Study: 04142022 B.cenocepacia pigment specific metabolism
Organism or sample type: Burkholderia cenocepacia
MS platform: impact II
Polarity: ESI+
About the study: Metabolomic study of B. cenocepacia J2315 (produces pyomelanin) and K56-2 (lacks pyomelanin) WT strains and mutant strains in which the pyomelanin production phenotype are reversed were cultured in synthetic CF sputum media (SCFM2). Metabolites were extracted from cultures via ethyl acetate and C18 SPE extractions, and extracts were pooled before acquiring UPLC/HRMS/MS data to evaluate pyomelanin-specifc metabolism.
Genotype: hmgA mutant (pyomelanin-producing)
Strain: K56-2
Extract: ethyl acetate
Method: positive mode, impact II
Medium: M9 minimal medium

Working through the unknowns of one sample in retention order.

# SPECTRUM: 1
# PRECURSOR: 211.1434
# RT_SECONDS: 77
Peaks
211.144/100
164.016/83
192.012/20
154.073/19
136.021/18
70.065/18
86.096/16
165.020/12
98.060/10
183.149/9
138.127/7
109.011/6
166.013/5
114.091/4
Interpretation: Composition C11H19N2O2+; not identified further.

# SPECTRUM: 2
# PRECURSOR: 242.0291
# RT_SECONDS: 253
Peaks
120.080/100 <C8H10N+>
154.073/69
70.065/51 <C4H8N+>
98.060/20 <C5H8NO+>
217.135/10
103.054/10 <C8H7+>
172.111/8
Interpretation: Best ion formula, uncertain: C10H12NO2S2+.
Chance of each structure for C10H11NO2S2 [M+H]+: 0.42 2-(dithiocarboxyamino)-3-phenylpropanoic acid, O=C(O)C(Cc1ccccc1)NC(=S)S | 0.58 something else

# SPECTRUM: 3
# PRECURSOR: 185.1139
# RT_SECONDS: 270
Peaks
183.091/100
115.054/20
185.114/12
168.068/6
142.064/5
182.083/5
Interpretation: No confident formula. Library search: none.
